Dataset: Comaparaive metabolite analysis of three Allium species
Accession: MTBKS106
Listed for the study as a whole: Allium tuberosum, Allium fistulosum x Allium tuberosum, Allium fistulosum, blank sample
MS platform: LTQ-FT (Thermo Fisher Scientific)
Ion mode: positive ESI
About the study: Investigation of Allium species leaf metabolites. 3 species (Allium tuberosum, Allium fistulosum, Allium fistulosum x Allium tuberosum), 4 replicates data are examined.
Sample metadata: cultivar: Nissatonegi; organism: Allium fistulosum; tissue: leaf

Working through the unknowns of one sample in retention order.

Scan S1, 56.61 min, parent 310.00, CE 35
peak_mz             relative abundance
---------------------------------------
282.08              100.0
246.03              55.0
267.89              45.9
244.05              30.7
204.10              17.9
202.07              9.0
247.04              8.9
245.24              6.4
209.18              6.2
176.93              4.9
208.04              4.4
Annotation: Reads as inorganic or metal-containing ion. A better scan would help confirm this. (p = 0.78)

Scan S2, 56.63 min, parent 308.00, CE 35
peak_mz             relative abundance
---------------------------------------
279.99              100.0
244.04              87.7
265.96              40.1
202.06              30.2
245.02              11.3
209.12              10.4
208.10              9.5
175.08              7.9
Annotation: Reads as inorganic or metal-containing ion. A better scan would help confirm this. (p = 0.78)

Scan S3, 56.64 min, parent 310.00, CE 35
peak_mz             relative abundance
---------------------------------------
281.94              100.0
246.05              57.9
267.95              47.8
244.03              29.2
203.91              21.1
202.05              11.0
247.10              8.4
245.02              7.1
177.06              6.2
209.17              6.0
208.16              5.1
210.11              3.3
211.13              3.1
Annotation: Reads as inorganic or metal-containing ion. A better scan would help confirm this. (p = 0.78)

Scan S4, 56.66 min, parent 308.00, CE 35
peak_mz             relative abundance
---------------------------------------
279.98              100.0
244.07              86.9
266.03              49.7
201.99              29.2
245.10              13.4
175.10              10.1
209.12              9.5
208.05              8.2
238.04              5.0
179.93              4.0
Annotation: Reads as inorganic or metal-containing ion. A better scan would help confirm this. (p = 0.78)

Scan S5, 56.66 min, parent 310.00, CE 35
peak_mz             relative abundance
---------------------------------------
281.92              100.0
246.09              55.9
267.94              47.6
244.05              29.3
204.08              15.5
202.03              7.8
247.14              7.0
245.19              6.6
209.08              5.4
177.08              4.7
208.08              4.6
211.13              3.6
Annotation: Reads as inorganic or metal-containing ion. A better scan would help confirm this. (p = 0.78)

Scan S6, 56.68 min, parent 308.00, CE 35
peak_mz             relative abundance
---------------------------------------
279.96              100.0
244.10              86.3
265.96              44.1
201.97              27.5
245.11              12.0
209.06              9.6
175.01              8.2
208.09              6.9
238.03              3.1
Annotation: Reads as inorganic or metal-containing ion. A better scan would help confirm this. (p = 0.78)

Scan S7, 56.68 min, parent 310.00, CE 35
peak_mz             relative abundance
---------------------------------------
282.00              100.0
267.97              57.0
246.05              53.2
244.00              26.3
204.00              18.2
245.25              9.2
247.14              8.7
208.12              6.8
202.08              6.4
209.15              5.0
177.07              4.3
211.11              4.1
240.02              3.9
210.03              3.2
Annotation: Reads as inorganic or metal-containing ion. A better scan would help confirm this. (p = 0.78)

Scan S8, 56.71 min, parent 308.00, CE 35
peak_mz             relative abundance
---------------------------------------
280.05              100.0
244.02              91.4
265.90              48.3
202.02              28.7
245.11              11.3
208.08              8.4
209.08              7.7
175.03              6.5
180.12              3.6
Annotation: Reads as inorganic or metal-containing ion. A better scan would help confirm this. (p = 0.78)

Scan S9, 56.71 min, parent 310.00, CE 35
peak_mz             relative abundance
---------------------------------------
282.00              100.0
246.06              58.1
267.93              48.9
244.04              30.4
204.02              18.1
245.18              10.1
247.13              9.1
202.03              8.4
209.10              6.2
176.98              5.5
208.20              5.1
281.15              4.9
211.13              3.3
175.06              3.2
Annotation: Reads as inorganic or metal-containing ion. A better scan would help confirm this. (p = 0.78)

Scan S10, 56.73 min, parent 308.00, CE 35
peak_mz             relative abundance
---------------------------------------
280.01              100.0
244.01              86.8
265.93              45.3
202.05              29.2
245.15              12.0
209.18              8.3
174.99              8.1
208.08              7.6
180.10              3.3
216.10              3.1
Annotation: Reads as inorganic or metal-containing ion. A better scan would help confirm this. (p = 0.78)

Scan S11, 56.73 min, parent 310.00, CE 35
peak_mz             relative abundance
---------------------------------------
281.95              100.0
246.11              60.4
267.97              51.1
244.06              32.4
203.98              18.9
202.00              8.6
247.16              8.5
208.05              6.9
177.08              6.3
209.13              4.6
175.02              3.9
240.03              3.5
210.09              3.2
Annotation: Reads as inorganic or metal-containing ion. A better scan would help confirm this. (p = 0.78)

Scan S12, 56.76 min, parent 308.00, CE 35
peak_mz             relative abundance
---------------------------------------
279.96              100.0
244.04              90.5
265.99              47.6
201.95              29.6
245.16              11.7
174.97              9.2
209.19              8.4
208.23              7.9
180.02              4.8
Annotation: Reads as inorganic or metal-containing ion. A better scan would help confirm this. (p = 0.78)

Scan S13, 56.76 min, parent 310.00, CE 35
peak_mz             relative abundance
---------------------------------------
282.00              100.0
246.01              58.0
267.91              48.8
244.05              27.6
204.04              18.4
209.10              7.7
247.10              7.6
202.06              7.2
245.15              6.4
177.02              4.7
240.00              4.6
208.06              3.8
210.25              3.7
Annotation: Reads as inorganic or metal-containing ion. A better scan would help confirm this. (p = 0.78)

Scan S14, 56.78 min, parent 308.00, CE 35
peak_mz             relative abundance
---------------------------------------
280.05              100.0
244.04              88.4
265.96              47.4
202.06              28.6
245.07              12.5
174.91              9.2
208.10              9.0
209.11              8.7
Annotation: Reads as inorganic or metal-containing ion. A better scan would help confirm this. (p = 0.78)

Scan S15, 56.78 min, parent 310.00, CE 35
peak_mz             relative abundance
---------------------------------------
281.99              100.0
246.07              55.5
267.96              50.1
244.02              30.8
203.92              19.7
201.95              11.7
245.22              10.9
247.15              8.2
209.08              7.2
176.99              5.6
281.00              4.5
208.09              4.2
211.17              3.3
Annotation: Reads as inorganic or metal-containing ion. A better scan would help confirm this. (p = 0.78)

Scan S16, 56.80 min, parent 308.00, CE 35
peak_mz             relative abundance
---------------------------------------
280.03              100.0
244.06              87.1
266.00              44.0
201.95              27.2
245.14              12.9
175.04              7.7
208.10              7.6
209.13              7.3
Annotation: Reads as inorganic or metal-containing ion. A better scan would help confirm this. (p = 0.78)

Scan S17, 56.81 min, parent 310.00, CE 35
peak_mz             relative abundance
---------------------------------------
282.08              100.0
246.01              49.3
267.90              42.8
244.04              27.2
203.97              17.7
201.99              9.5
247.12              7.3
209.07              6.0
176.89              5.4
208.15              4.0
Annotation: Reads as inorganic or metal-containing ion. A better scan would help confirm this. (p = 0.78)

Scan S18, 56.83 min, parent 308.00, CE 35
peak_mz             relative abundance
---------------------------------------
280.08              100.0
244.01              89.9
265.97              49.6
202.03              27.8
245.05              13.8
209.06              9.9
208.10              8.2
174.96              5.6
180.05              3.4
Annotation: Reads as inorganic or metal-containing ion. A better scan would help confirm this. (p = 0.78)

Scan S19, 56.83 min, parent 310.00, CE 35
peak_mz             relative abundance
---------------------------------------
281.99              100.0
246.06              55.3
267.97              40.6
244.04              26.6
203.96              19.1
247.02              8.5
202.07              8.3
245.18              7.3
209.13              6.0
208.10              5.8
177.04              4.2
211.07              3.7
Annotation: Reads as inorganic or metal-containing ion. A better scan would help confirm this. (p = 0.78)

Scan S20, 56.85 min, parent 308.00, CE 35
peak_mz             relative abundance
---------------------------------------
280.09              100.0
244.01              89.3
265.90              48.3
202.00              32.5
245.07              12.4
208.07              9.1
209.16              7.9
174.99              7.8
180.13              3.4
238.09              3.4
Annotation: Reads as inorganic or metal-containing ion. A better scan would help confirm this. (p = 0.78)

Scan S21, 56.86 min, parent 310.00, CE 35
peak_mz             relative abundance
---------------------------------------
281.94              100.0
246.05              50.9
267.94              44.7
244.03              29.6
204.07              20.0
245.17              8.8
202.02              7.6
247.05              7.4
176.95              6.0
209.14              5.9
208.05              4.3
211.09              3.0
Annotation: Reads as inorganic or metal-containing ion. A better scan would help confirm this. (p = 0.78)

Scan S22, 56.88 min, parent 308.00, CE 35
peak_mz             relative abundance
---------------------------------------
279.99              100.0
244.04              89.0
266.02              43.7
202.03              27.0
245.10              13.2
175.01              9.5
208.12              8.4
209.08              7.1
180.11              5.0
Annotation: Reads as inorganic or metal-containing ion. A better scan would help confirm this. (p = 0.78)

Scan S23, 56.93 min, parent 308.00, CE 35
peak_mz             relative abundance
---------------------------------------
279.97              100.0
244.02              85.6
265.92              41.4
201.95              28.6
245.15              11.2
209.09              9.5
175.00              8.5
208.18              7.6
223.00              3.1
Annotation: Reads as inorganic or metal-containing ion. (p = 0.80)

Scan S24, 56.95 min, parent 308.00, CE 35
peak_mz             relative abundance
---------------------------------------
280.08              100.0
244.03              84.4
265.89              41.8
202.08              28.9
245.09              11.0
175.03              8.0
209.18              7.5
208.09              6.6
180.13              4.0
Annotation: Reads as inorganic or metal-containing ion. A better scan would help confirm this. (p = 0.78)

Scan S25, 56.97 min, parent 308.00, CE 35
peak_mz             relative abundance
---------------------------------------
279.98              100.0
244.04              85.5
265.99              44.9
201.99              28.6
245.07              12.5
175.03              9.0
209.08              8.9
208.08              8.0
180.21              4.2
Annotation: Reads as metal adduct ion. (p = 0.51)

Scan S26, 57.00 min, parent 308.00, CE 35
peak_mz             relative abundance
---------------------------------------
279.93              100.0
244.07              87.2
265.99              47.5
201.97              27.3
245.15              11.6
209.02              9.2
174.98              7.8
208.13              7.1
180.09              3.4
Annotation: Reads as inorganic or metal-containing ion. A better scan would help confirm this. (p = 0.78)
